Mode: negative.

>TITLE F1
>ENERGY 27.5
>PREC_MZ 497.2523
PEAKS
    57.0345:140
    59.0137:370 <C2H3O2->
    71.0502:840 <C4H7O->
    78.9591:620 <O3P->
    125.0971:2590 <C8H13O->
    152.9958:3899 <C3H6O5P->
    187.0974:2410 <C9H15O4->
    197.1912:2610 <C13H25O->
    211.1339:140
    223.2068:1130 <C15H27O->
    225.2225:4709 <C15H29O->
    227.0321:440 <C6H12O7P->
    251.2011:570 <C16H27O2->
    269.2126:5869 <C16H29O3->
    358.2020:160
    497.2520:10000 <C22H42O10P- precursor>
ID: Tentatively the lipid LPG 16:1;O (C22H43O10P, [M-H]-). Confidence 0.86.

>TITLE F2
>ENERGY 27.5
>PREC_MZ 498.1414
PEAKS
    59.0138:240
    306.0412:10000
    320.0569:330
    321.0648:3040 <C18H11NO5-•>
    336.0882:4741 <C19H14NO5->
    438.1892:540
    498.1410:2981 <C25H24NO10- precursor>
ID: C25H24NO10-; most likely C25H25NO10 as [M-H]-. No structure assigned. Confidence 0.87.

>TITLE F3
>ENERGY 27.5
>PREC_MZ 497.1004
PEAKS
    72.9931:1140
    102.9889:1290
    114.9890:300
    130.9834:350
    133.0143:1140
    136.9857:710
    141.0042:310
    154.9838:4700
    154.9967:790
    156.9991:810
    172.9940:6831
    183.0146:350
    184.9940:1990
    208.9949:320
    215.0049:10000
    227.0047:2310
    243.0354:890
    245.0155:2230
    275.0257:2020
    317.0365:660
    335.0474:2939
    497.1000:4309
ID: Losses from the precursor: C6H10O5 to 335.0474, C12H20O10 to 172.9940. Fragments with one fitting formula: 72.9931 C2HO3-.

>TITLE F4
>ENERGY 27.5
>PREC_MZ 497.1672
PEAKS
    72.9930:530 <C2HO3->
    119.0501:630 <C8H7O->
    123.0452:1910 <C7H7O2->
    135.0453:1420 <C8H7O2->
    153.0558:10000 <C8H9O3->
    163.0400:3040 <C9H7O3->
    181.0507:7969 <C9H9O4->
    315.1088:4441 <C14H19O8->
ID: Ion formula probably C23H29O12-. Confidence 0.89.

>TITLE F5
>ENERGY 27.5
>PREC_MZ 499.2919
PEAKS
    59.0138:2690 <C2H3O2->
    68.9681:220
    71.0136:1340 <C3H3O2->
    73.0294:1689 <C3H5O2->
    89.0244:270
    97.0666:210
    101.0246:240
    113.0244:910 <C5H5O3->
    152.9958:300
    205.2595:250
    263.3181:330
    273.2225:880 <C19H29O->
    277.2174:10000 <C18H29O2->
    291.2329:5059 <C19H31O2->
    291.7597:260
    301.2184:460 <C20H29O2->
    319.2281:2581 <C20H31O3->
    321.8921:230
    349.2374:240
    421.1007:380
ID: Ion formula probably C26H43O9-. Confidence 0.54.

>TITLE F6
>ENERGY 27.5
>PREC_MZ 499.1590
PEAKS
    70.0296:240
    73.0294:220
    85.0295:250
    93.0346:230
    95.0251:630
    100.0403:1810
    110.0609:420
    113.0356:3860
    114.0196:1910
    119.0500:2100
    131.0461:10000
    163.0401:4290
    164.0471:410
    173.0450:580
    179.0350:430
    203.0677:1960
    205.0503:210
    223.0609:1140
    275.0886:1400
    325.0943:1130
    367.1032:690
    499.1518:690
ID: Fragments with one fitting formula: 114.0196 C4H4NO3-, 113.0356 C4H5N2O2-, 100.0403 C4H6NO2-, 95.0251 C4H3N2O-.

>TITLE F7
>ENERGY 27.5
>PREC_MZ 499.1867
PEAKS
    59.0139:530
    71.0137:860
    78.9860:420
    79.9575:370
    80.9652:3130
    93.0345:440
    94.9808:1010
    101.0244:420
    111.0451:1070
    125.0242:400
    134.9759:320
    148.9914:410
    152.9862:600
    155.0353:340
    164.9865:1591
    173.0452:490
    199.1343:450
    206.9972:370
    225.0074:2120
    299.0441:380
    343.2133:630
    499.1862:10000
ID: Fragments with one fitting formula: 155.0353 C7H7O4-, 111.0451 C6H7O2-, 101.0244 C4H5O3-, 93.0345 C6H5O-, 71.0137 C3H3O2-, 59.0139 C2H3O2-. Formula candidates: C20H35O12S- 0.38.

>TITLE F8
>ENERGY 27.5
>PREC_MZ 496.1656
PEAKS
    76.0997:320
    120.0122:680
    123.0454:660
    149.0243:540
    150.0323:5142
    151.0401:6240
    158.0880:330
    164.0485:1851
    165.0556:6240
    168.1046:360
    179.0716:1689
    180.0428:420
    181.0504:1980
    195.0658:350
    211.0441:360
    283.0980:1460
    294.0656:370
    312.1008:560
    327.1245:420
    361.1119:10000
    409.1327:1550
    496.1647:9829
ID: Fragments with one fitting formula: 123.0454 C7H7O2-. Formula candidates: C23H30NO9S- 0.10.

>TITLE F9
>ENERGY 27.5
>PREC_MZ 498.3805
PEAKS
    57.0345:190
    83.0502:160
    111.0815:4580 <C7H11O->
    139.1128:6172 <C9H15O->
    152.9961:580
    173.0819:3789 <C8H13O4->
    183.1027:3999 <C10H15O3->
    201.1134:7402 <C10H17O4->
    435.2512:370
    498.3819:10000 <C28H52NO6- precursor>
ID: Ion formula probably C28H52NO6-. Confidence 0.81.

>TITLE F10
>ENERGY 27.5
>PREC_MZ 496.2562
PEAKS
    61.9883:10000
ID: Formula candidates: C25H38NO9- 0.31.

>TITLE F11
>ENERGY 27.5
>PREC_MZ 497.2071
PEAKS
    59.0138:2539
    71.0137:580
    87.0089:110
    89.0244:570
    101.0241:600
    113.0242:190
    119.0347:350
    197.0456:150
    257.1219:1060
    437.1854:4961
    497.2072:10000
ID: Losses from the precursor: C2H4O2 to 437.1854. Fragments with one fitting formula: 101.0241 C4H5O3-, 89.0244 C3H5O3-, 71.0137 C3H3O2-, 59.0138 C2H3O2-. Formula candidates: C22H33N4O7S- 0.17.

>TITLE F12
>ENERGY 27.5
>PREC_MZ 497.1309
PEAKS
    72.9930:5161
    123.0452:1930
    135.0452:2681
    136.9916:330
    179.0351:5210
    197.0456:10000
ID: Formula candidates: C22H25O13- 0.78; C23H29O8S2- 0.15. Top candidate: [M-H]- of C22H26O13. Assuming C22H25O13-: main product ions: 197.0456 C9H9O5-, 179.0351 C9H7O4-, 135.0452 C8H7O2-, 123.0452 C7H7O2-, 72.9930 C2HO3-.

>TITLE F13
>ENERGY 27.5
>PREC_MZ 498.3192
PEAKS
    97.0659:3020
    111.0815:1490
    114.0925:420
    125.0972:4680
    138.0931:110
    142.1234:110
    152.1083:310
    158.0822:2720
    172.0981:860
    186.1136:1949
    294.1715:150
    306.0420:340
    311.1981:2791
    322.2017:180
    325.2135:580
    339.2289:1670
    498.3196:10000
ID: Fragments with one fitting formula: 172.0981 C8H14NO3-, 158.0822 C7H12NO3-, 152.1083 C9H14NO-, 125.0972 C8H13O-, 114.0925 C6H12NO-, 111.0815 C7H11O-, 97.0659 C6H9O-. Formula candidates: C25H44N3O7- 0.10.

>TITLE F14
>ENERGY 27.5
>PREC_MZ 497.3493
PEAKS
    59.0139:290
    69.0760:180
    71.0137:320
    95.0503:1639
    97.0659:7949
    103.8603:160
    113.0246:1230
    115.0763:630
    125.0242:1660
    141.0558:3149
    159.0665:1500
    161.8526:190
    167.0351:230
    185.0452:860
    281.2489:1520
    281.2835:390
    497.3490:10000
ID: Fragments with one fitting formula: 159.0665 C7H11O4-, 141.0558 C7H9O3-, 115.0763 C6H11O2-, 113.0246 C5H5O3-, 97.0659 C6H9O-, 95.0503 C6H7O-. Possible markers: 113.0246 (hexuronic acid or hexose fragment).

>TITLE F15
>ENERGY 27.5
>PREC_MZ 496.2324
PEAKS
    61.9883:420
    78.9590:3301 <O3P->
    96.9695:430 <H2O4P->
    152.9958:10000 <C3H6O5P->
    171.0064:410 <C3H8O6P->
    279.2328:370
    433.2365:5801
ID: C21H39NO10P-; most likely C21H40NO10P as [M-H]-. No structure assigned. Confidence 0.76.

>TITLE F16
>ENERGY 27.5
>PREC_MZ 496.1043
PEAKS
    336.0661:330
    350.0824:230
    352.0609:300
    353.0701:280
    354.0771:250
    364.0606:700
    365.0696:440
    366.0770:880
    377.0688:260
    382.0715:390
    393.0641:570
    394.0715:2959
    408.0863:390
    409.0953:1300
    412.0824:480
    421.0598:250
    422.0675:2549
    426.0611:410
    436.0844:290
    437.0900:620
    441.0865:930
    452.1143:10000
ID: Losses from the precursor: CO2 to 452.1143. Formula candidates: C28H18NO8- 0.79; C25H19FNO9- 0.12. Top candidate: [M-H]- of C28H19NO8. Assuming C28H18NO8-: peaks explained: 452.1143 C27H18NO6-, 412.0824 C24H14NO6-, 366.0770 C23H12NO4-.

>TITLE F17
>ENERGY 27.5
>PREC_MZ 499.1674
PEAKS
    59.0138:2400 <C2H3O2->
    71.0137:1070 <C3H3O2->
    73.0296:830 <C3H5O2->
    85.0293:230
    89.0244:990 <C3H5O3->
    101.0244:1370 <C4H5O3->
    119.0501:4719 <C8H7O->
    131.0349:510 <C5H7O4->
    145.0508:460 <C6H9O4->
    149.0456:550 <C5H9O5->
    163.0400:10000 <C9H7O3->
    173.0459:730 <C7H9O5->
    205.0724:500 <C8H13O6->
    325.0934:970
    349.1127:370
ID: Ion formula probably C19H31O15-. Confidence 0.69.
Ranked candidates for C19H32O15 [M-H]-: CC(=O)OC1C(C)OC(OC2C(O)OC(CO)C(O)C2OC2OCC(O)C(O)C2O)C(O)C1O, p=0.11; other, p=0.89

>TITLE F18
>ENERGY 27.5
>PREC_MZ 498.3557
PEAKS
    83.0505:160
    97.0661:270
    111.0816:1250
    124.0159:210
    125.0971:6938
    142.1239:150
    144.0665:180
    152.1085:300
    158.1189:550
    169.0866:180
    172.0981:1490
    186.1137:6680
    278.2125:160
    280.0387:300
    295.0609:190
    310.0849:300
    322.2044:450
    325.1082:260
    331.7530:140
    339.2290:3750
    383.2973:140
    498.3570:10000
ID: Fragments with one fitting formula: 172.0981 C8H14NO3-, 158.1189 C8H16NO2-, 125.0971 C8H13O-, 111.0816 C7H11O-. Formula candidates: C26H48N3O6- 0.14.

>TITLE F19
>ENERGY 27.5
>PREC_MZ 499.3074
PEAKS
    59.0138:150 <C2H3O2->
    125.0974:510 <C8H13O->
    187.0975:410 <C9H15O4->
    211.1341:70 <C12H19O3->
    407.2977:50
    419.2964:200 <C29H39O2->
    437.3056:260 <C29H41O3->
    455.3183:780 <C29H43O4->
    499.3075:10000 <C30H43O6- precursor>
ID: C30H43O6-; most likely C30H44O6 as [M-H]-. No structure assigned. Confidence 0.89.

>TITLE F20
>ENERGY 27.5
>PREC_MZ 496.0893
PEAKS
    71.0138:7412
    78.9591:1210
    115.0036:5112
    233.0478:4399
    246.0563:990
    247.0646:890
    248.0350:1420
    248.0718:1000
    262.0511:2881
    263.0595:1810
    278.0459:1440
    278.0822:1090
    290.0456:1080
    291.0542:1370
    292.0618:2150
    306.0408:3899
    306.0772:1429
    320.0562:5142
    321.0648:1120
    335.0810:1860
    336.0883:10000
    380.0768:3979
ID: Losses from the precursor: C6H8O6 to 320.0562. Formula candidates: C24H18NO11- 0.73. Top candidate: [M-H]- of C24H19NO11. Assuming C24H18NO11-: peaks explained: 380.0768 C20H14NO7-, 336.0883 C19H14NO5-, 320.0562 C18H10NO5-, 306.0772 C18H12NO4-, 292.0618 C17H10NO4-, 278.0822 C17H12NO3-, 248.0718 C16H10NO2-, 115.0036 C4H3O4-, 71.0138 C3H3O2-.

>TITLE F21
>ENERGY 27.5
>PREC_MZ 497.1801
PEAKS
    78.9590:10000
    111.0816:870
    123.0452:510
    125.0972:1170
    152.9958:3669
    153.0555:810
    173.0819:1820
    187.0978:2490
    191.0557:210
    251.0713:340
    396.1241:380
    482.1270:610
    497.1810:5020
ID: Fragments with one fitting formula: 153.0555 C8H9O3-, 125.0972 C8H13O-, 123.0452 C7H7O2-, 111.0816 C7H11O-.

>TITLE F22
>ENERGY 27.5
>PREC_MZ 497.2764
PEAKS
    59.0138:3430 <C2H3O2->
    71.0138:1639 <C3H3O2->
    73.0294:110
    75.0087:1320 <C2H3O3->
    85.0294:380 <C4H5O2->
    89.0244:2400 <C3H5O3->
    101.0244:1740 <C4H5O3->
    109.0295:630 <C6H5O2->
    113.0245:1050 <C5H5O3->
    119.0348:790 <C4H7O4->
    153.0193:1990 <C7H5O4->
    289.1674:110
    317.2124:5352 <C20H29O3->
    421.2086:1130
    497.2765:10000 <C26H41O9- precursor>
ID: C26H41O9-; most likely C26H42O9 as [M-H]-. No structure assigned. Confidence 0.81.
Ranked candidates for C26H42O9 [M-H]-: CC1(CCOC2OC(CO)C(O)C(O)C2O)CCC2C(=CC(O)C3C(C)(C(=O)O)CCCC23C)C1, p=0.35; CC1(CCOC2OC(CO)C(O)C(O)C2O)CCC2C(C=O)(CC3C(C)(C(=O)O)CCCC23C)C1, p=0.18; other, p=0.47

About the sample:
Species named by the depositors: Coptis chinensis
Mass spectrometer: Q Exactive
Dataset: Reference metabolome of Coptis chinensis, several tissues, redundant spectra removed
